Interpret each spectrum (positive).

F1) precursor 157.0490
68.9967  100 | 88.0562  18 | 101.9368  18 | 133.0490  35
Ion C7H9O4+, likely [M+H]+ of C7H8O4; structure open. Estimated probability 0.84. tR 1.8 min. Energy setting: 35.
Possible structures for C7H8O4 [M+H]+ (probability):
- 4,6-dimethoxypyran-2-one, COc1cc(OC)oc(=O)c1 6%
- bis(ethenyl) propanedioate, C=COC(=O)CC(=O)OC=C 3%
- COc1cc(=O)cc(CO)o1 (in silico) 3%
- something else 88%
Peak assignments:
- m/z 68.9967 C3HO2+

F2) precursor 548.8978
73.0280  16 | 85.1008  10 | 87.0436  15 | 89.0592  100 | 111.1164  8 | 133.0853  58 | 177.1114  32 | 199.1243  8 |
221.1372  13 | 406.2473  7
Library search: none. Formula: undetermined. The spectrum may be mixed. tR 1.9 min. Energy setting: 35.

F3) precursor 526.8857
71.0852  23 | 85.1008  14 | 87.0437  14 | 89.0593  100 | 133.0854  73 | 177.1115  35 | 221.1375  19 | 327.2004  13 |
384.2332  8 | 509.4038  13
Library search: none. Formula: undetermined. The spectrum may be mixed. tR 1.8 min. Energy setting: 35.

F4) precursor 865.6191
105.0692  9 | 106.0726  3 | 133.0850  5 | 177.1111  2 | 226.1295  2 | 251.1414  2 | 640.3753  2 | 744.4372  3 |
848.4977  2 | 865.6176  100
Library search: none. Formula: undetermined. The spectrum may be mixed. tR 1.8 min. Energy setting: 35.

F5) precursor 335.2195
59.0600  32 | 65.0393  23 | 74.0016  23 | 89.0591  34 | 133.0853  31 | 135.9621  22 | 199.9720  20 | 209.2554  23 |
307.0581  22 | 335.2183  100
Ion formula probably C18H32NaO4+. This scan alone may not settle the call. The spectrum may be mixed. tR 1.8 min. Energy setting: 35.

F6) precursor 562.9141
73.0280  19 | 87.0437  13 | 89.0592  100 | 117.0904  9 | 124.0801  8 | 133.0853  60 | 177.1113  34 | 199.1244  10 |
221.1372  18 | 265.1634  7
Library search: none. Formula: undetermined. The spectrum may be mixed. tR 1.9 min. Energy setting: 35.

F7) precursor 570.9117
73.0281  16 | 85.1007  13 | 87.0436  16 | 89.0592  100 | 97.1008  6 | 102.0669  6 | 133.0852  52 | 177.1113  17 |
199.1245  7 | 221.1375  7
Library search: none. Formula: undetermined. The spectrum may be mixed. tR 2.0 min. Energy setting: 35.

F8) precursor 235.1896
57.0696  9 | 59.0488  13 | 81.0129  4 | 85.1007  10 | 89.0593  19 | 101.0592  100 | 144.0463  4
Ion C12H27O4+, likely [M+H]+ of C12H26O4; structure open. Estimated probability 0.85. tR 1.9 min. Energy setting: 35.
Peak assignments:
- m/z 57.0696 C4H9+
- m/z 59.0488 C3H7O+
- m/z 85.1007 C6H13+
- m/z 89.0593 C4H9O2+
- m/z 101.0592 C5H9O2+

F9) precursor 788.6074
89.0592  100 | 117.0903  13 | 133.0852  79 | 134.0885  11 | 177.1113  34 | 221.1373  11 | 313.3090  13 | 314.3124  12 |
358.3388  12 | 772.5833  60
[M+NH4]+ of C40H82O13; a weak lead is CCCCCCCCCCCCCCCCOCCOCCOCCOCCOCCOCCOCCOCCOCCOCCOCCOCCO or something close to it. Class: Organooxygen compounds. Estimated probability 0.51. tR 1.8 min. Energy setting: 35.
Possible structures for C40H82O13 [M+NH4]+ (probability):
- CCCCCCCCCCCCCCCCOCCOCCOCCOCCOCCOCCOCCOCCOCCOCCOCCOCCO 33%
- CCCCCCCCC(CCCCCC)COCCOCCOCCOCCOCCOCCOCCOCCOCCOCCOCCOCCO 5%
- CCCCCCCCCCCCC(CC)COCCOCCOCCOCCOCCOCCOCCOCCOCCOCCOCCOCCO 4%
- something else 58%
Peak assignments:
- m/z 89.0592 C4H9O2+
- m/z 117.0903 C6H13O2+
- m/z 133.0852 C6H13O3+
- m/z 177.1113 C8H17O4+
- m/z 221.1373 C10H21O5+
- m/z 313.3090 C20H41O2+

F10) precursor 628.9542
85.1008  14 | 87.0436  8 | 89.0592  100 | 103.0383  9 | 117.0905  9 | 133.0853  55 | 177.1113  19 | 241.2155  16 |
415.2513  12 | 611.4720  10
Reads as multiply charged ion. This ion alone may not settle the call. Estimated probability 0.90. The spectrum may be mixed. tR 1.9 min. Energy setting: 35.

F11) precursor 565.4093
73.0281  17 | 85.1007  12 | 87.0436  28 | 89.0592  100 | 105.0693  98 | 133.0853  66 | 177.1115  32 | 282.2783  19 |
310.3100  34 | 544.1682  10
Reads as multiply charged ion. This ion alone may not settle the call. Estimated probability 0.90. The spectrum may be mixed. tR 1.9 min. Energy setting: 35.

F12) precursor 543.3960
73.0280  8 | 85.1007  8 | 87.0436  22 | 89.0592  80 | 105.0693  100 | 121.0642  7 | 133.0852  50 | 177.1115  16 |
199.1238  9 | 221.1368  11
Reads as multiply charged ion. This ion alone may not settle the call. Estimated probability 0.90. The spectrum may be mixed. tR 1.9 min. Energy setting: 35.

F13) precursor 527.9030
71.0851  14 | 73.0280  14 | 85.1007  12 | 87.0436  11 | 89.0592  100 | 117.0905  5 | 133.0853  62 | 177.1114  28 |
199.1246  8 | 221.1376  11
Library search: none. Formula: undetermined. The spectrum may be mixed. tR 1.8 min. Energy setting: 35.

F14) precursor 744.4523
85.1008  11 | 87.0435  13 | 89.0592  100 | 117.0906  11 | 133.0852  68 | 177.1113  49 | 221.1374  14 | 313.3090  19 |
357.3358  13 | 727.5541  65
Ion C38H66NO13+, likely [M+NH4]+ of C38H62O13; structure open. This scan alone may not settle the call. Estimated probability 0.82. The spectrum may be mixed. tR 1.9 min. Energy setting: 35.
Peak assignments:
- m/z 85.1008 C6H13+
- m/z 87.0435 C4H7O2+
- m/z 89.0592 C4H9O2+
- m/z 117.0906 C6H13O2+
- m/z 133.0852 C6H13O3+
- m/z 177.1113 C8H17O4+
- m/z 221.1374 C10H21O5+
- m/z 313.3090 C20H41O2+

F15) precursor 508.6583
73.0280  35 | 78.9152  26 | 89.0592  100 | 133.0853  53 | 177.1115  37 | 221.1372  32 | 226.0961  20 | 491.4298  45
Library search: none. Formula: undetermined. tR 1.9 min. Energy setting: 35.

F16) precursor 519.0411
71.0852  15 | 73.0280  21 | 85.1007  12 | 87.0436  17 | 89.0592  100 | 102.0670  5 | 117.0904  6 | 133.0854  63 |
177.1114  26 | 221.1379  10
Reads as multiply charged ion. This ion alone may not settle the call. Estimated probability 0.90. The spectrum may be mixed. tR 1.9 min. Energy setting: 35.

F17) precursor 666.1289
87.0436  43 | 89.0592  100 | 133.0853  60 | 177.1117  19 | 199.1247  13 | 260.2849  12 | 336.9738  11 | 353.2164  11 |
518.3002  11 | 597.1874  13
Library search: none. Formula: undetermined. tR 1.9 min. Energy setting: 35.

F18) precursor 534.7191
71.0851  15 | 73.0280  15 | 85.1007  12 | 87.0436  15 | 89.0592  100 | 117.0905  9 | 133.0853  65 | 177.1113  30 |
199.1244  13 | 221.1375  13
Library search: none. Formula: undetermined. The spectrum may be mixed. tR 1.9 min. Energy setting: 35.

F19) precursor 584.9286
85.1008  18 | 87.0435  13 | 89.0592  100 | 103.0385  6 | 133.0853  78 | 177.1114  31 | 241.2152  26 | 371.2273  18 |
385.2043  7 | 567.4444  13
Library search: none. Formula: undetermined. tR 1.8 min. Energy setting: 35.

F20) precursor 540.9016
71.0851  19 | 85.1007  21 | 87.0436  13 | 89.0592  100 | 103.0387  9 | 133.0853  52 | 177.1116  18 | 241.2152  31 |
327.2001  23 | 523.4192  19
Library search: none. Formula: undetermined. The spectrum may be mixed. tR 1.8 min. Energy setting: 35.

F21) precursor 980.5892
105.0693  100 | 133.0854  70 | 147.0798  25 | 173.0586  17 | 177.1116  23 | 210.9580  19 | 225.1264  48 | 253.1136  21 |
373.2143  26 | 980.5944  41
Ion formula probably C47H91KNO17+. This ion alone may not settle the call. Estimated probability 0.65. tR 1.8 min. Energy setting: 35.
Peak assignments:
- m/z 105.0693 C8H9+
- m/z 133.0854 C6H13O3+
- m/z 147.0798 C10H11O+
- m/z 173.0586 C11H9O2+
- m/z 177.1116 C8H17O4+
- m/z 210.9580 C3HNO10+•
- m/z 225.1264 C16H17O+
- m/z 373.2143 C26H29O2+
- m/z 980.5944 C47H91KNO17+ precursor

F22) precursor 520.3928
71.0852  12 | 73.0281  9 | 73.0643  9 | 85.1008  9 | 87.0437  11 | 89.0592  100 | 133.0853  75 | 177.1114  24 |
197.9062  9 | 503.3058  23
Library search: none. Formula: undetermined. tR 1.8 min. Energy setting: 35.

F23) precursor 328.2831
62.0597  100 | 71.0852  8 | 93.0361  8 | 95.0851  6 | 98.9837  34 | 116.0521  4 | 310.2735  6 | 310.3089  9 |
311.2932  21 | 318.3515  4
Ion C19H38NO3+, likely [M+H]+ of C19H37NO3; structure open. This scan alone may not settle the call. Estimated probability 0.86. tR 1.8 min. Energy setting: 35.
Peak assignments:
- m/z 62.0597 C2H8NO+
- m/z 71.0852 C5H11+
- m/z 95.0851 C7H11+
- m/z 310.2735 C19H36NO2+

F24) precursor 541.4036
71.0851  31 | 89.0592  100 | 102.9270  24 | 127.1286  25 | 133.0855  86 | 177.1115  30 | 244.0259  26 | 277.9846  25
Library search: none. Formula: undetermined. tR 2.0 min. Energy setting: 35.

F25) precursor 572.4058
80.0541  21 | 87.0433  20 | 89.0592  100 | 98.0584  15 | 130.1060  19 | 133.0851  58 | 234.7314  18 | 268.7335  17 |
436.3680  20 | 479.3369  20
Ion formula probably C31H59NO6P+. Estimated probability 0.52. tR 2.0 min. Energy setting: 35.
Peak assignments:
- m/z 87.0433 C4H7O2+

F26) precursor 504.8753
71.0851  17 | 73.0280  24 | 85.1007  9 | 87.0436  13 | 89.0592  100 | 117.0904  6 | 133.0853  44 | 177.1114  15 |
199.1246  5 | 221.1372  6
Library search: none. Formula: undetermined. The spectrum may be mixed. tR 1.9 min. Energy setting: 35.

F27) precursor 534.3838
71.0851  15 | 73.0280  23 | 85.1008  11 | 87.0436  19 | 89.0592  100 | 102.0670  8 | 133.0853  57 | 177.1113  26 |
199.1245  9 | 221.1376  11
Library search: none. Formula: undetermined. The spectrum may be mixed. tR 1.9 min. Energy setting: 35.

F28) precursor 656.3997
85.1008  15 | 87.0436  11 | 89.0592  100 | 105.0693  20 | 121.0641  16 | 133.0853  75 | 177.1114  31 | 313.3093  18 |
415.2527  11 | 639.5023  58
Ion C34H58NO11+, likely [M+NH4]+ of C34H54O11; structure open. This scan alone may not settle the call. Estimated probability 0.90. The spectrum may be mixed. tR 1.8 min. Energy setting: 35.
Possible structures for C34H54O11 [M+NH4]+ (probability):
- CC(c1ccccc1)c1ccc(OCCOCCOCCOCCOCCOCCOCCOCCOCCOCCO)cc1 (in silico) 7%
- CC(c1ccccc1)c1ccccc1OCCOCCOCCOCCOCCOCCOCCOCCOCCOCCO (in silico) 3%
- something else 90%
Peak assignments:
- m/z 85.1008 C6H13+
- m/z 87.0436 C4H7O2+
- m/z 89.0592 C4H9O2+
- m/z 105.0693 C8H9+
- m/z 121.0641 C8H9O+
- m/z 133.0853 C6H13O3+
- m/z 177.1114 C8H17O4+
- m/z 313.3093 C20H41O2+
- m/z 415.2527 C18H39O10+

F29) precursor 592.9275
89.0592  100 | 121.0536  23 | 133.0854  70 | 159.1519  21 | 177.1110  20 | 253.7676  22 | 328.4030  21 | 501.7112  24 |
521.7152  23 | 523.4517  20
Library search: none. Formula: undetermined. The spectrum may be mixed. tR 2.0 min. Energy setting: 35.

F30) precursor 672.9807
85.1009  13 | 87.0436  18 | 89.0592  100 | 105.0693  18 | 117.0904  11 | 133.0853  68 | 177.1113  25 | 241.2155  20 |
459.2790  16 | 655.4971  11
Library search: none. Formula: undetermined. tR 1.9 min. Energy setting: 35.

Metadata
Source: Homo sapiens
Instrument: Obitrap ID-X Tribrid
Run details: material: tibial bone; clinical group: deceased body donor; decomposition stage: Skeletonised; method: HILIC, positive ESI, metabolomics; time: 219 days post-mortem
Study: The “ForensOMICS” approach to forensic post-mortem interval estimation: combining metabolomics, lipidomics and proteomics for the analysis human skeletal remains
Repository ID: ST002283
